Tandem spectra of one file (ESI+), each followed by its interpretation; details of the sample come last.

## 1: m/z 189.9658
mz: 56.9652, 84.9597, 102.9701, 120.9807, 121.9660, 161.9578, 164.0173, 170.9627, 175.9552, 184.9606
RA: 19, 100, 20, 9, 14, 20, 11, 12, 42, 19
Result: Likely inorganic or metal-containing ion. Confidence 0.80. Retention time: 1.6 min.

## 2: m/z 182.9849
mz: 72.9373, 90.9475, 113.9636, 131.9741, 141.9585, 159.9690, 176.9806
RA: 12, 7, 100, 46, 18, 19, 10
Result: Likely inorganic or metal-containing ion. Confidence 0.80. Retention time: 1.6 min.

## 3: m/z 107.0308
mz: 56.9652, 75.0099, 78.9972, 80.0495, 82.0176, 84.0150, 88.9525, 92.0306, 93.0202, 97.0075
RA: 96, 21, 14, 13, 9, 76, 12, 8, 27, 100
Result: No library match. No formula scored well. Retention time: 1.6 min.

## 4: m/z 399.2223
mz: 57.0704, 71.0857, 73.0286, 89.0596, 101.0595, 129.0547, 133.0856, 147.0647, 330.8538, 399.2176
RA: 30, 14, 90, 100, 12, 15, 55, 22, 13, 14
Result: Ion formula probably C17H35O10+. Confidence 0.63. Retention time: 1.6 min.
Possible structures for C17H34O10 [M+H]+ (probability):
36% O=C(O)CCOCCOCCOCCOCCOCCOCCOCCO
64% not listed
Peak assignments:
399.2176 precursor
147.0647 C6H11O4+
129.0547 C6H9O3+
101.0595 C5H9O2+
89.0596 C4H9O2+
73.0286 C3H5O2+
71.0857 C5H11+
57.0704 C4H9+

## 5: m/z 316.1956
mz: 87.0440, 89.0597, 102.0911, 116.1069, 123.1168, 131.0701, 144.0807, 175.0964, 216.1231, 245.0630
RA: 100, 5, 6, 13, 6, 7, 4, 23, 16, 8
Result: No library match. No formula scored well. Fragments with one fitting formula: 131.0701 C6H11O3+, 123.1168 C9H15+, 116.1069 C6H14NO+, 102.0911 C5H12NO+, 87.0440 C4H7O2+. Retention time: 1.6 min.

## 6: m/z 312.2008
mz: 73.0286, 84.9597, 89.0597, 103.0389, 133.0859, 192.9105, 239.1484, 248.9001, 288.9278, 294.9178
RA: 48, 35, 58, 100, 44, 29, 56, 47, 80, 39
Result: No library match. No formula scored well. Fragments with one fitting formula: 103.0389 C4H7O3+, 89.0597 C4H9O2+, 73.0286 C3H5O2+. Commonly read as 89.0597 (polyethylene glycol unit), though other structures fit. Retention time: 1.6 min.

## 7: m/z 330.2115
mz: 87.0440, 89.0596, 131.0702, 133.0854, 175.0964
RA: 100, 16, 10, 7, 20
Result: C13H32NO8+; most likely C13H28O8 as [M+NH4]+. No structure assigned. Likely class: Organooxygen compounds. Confidence 0.84. Retention time: 1.6 min.
Possible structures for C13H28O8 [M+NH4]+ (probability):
30% COC(O)COCCOCCOCCOCCOCCO
70% not listed
Peak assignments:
175.0964 C8H15O4+
131.0702 C6H11O3+
89.0596 C4H9O2+
87.0440 C4H7O2+

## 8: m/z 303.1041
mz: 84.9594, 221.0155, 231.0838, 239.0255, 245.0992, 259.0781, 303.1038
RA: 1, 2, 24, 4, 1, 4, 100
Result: Ion formula probably C11H20NaO8+. This ion alone may not settle the call. Confidence 0.51. Retention time: 1.6 min.
Peak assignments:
303.1038 precursor
259.0781 C9H16NaO7+ (loss of C2H4O)
245.0992 C9H18NaO6+ (loss of C2H2O2)
231.0838 C8H16NaO6+ (loss of C3H4O2)

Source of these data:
Species: Homo sapiens
MS platform: Q Exactive
Study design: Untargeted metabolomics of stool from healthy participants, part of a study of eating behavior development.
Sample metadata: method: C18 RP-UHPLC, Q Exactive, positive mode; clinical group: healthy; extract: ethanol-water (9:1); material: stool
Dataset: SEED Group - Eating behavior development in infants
